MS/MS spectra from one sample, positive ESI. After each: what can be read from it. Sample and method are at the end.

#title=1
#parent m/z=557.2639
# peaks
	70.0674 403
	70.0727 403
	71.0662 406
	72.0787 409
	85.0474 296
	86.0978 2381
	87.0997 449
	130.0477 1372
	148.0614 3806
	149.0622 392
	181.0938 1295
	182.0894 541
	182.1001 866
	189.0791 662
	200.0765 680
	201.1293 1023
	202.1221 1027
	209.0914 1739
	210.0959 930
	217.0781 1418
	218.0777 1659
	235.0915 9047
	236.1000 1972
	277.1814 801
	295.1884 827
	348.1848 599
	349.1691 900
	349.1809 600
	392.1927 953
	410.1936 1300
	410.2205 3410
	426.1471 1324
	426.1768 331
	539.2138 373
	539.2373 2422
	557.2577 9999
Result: Likely formula C24H37N5O10 ([M+H]+, ion C24H38N5O10+). Class: Polypeptides. The selected precursor is its M+1 isotope peak. Estimated probability 0.88. It comes off at 309 s.

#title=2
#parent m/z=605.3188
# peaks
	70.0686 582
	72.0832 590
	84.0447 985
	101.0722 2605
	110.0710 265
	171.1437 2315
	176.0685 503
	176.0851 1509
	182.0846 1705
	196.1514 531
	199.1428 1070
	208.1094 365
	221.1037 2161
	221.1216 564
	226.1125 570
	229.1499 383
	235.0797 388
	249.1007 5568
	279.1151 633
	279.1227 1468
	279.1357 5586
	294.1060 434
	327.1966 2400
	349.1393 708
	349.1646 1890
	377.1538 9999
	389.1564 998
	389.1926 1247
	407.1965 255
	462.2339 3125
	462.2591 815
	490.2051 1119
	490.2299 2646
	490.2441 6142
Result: Small ions: 101.0722 C4H9N2O+, 84.0447 C4H6NO+. It comes off at 309 s.

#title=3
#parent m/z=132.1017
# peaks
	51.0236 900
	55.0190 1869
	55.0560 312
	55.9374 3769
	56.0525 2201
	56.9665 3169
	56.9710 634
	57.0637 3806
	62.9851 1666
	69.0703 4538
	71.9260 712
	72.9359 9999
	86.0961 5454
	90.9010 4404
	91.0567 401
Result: Main product ions: 86.0961 C5H12N+, 69.0703 C5H9+, 55.0190 C3H3O+. Composition C6H14NO2+; not identified further. Some main peaks are unassigned, so the spectrum may be mixed. It comes off at 310 s.

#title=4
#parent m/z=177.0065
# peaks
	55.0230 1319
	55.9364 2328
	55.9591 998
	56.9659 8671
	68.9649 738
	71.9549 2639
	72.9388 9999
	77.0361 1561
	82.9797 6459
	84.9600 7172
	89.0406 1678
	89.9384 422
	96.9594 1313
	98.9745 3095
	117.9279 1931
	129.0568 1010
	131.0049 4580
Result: Likely inorganic or metal-containing ion. Estimated probability 0.80. It comes off at 310 s.

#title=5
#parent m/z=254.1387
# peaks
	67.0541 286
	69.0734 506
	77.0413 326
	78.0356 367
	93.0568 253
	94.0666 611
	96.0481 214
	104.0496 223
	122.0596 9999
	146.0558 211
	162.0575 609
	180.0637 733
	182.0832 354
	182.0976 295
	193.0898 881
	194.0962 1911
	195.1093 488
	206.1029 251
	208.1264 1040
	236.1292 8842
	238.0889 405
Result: Tentative formulas, best first: C13H20NO4+ 0.92. The first would be C13H19NO4 as [M+H]+. Neutral losses: H2O to 236.1292. It comes off at 310 s.

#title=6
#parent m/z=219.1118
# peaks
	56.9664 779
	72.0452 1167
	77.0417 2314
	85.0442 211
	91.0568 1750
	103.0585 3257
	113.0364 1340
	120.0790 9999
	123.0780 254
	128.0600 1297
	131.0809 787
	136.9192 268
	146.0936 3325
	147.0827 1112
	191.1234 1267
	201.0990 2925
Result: Small ions: 72.0452 C3H6NO+. It comes off at 311 s.

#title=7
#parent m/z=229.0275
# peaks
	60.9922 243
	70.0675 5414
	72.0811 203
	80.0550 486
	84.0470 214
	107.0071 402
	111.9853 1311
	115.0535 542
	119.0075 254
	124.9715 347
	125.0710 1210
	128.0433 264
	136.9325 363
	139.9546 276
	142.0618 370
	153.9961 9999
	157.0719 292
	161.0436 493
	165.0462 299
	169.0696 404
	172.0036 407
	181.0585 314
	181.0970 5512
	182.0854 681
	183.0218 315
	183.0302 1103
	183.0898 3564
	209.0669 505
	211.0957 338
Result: Ion formula probably C8H9N2O4S+. This spectrum alone may not be enough to confirm it. Some main peaks are unassigned, so the spectrum may be mixed. It comes off at 311 s.

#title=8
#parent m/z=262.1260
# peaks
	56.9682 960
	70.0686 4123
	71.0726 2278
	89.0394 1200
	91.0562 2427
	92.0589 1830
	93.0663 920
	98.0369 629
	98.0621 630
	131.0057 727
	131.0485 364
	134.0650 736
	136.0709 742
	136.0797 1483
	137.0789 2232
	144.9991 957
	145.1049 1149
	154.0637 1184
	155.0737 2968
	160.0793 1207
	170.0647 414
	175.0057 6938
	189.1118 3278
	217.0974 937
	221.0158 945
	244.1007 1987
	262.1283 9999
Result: Ion formula probably C14H17N2O3+. The selected precursor is its M+1 isotope peak. It comes off at 311 s.

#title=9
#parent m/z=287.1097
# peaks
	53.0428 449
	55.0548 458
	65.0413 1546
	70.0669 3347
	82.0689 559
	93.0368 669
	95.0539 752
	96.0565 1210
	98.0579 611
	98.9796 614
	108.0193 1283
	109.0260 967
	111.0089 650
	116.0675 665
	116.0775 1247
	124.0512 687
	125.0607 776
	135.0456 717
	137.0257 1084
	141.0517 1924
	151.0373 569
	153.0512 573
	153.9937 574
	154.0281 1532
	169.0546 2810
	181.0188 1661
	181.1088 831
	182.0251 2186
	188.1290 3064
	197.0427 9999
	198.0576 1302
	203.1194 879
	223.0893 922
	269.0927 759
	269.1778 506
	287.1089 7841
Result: Neutral losses: C6H10O4 to 141.0517. Small ions: 125.0607 C7H9O2+. It comes off at 311 s.

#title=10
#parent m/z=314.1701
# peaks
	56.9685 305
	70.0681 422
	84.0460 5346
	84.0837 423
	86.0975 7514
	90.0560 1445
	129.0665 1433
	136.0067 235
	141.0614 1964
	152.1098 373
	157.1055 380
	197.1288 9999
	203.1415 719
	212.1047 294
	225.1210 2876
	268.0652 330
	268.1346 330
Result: Small ions: 90.0560 C3H8NO2+, 86.0975 C5H12N+. Commonly read as 86.0975 (leucine or isoleucine immonium), though other structures fit. It comes off at 311 s.

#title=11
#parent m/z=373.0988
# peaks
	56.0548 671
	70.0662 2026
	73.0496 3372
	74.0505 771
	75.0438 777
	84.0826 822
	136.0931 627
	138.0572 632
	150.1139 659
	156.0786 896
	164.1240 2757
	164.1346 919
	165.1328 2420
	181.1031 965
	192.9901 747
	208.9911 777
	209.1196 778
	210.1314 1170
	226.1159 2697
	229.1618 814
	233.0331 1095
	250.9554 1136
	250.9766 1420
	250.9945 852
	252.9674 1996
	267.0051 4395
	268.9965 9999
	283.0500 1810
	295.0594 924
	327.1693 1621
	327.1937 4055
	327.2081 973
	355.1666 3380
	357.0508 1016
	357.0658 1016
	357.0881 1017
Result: Small ions: 75.0438 C3H7O2+, 70.0662 C4H8N+. Commonly read as 70.0662 (proline immonium), though other structures fit. It comes off at 311 s.

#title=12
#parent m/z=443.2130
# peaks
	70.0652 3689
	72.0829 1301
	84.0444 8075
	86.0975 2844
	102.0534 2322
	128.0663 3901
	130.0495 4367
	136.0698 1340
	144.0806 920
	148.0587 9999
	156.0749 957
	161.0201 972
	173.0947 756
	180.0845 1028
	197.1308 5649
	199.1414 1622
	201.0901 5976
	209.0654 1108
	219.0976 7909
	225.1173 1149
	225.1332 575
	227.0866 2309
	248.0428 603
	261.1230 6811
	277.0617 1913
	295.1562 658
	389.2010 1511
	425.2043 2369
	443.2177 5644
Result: Assigned ions: 261.1230 C14H17N2O3+, 219.0976 C8H15N2O5+, 84.0444 C4H6NO+. Ion formula probably C19H31N4O8+. Estimated probability 0.57. It comes off at 312 s.
Ranked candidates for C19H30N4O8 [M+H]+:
  CCC(C)C(NC(=O)C1CCC(=O)N1)C(=O)NC(C)C(=O)NC(CCC(=O)O)C(=O)O (in silico), p=0.08
  CCC(C)C(NC(=O)C1CCC(=O)N1)C(=O)NC(CCC(=O)O)C(=O)NC(C)C(=O)O (in silico), p=0.03
  other, p=0.89

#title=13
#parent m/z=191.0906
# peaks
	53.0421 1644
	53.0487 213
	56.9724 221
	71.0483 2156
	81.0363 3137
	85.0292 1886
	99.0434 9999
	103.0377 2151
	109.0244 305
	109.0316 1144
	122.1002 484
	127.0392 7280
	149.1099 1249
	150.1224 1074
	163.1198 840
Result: Ion formula probably C8H15O5+. This spectrum alone may not be enough to confirm it. Estimated probability 0.63. It comes off at 313 s.

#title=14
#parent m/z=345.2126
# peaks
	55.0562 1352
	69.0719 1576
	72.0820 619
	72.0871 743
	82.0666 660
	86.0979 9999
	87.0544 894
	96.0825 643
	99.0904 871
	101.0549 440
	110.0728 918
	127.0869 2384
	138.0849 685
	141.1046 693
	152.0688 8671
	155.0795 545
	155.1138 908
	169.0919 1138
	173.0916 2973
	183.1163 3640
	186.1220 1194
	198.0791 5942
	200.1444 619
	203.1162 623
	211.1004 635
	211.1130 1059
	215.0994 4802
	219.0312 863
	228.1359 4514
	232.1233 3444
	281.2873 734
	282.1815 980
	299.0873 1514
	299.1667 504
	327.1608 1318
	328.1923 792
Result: Small ions: 87.0544 C3H7N2O+, 72.0820 C4H10N+. It comes off at 313 s.

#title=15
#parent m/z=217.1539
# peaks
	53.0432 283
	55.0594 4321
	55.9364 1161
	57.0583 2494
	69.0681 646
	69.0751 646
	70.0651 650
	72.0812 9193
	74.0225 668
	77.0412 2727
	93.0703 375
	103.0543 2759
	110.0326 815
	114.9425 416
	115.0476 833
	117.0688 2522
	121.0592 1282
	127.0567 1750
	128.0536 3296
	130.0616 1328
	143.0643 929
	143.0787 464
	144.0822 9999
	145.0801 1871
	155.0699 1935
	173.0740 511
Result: Small ions: 72.0812 C4H10N+, 70.0651 C4H8N+. It comes off at 314 s.

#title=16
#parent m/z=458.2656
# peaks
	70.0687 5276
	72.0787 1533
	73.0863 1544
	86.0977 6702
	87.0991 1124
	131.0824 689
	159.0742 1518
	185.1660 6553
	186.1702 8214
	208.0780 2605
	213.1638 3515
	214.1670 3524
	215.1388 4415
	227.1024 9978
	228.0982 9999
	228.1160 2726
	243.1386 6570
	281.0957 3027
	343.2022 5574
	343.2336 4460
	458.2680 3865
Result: Likely formula C21H36N4O7 ([M+H]+, ion C21H37N4O7+). The selected precursor is its M+1 isotope peak. Estimated probability 0.79. It comes off at 314 s.

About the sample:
Source given for the study: vinegar
Acquired on: Agilent 5977B,  TripleTOF5600
Material: commercial vinegar
Data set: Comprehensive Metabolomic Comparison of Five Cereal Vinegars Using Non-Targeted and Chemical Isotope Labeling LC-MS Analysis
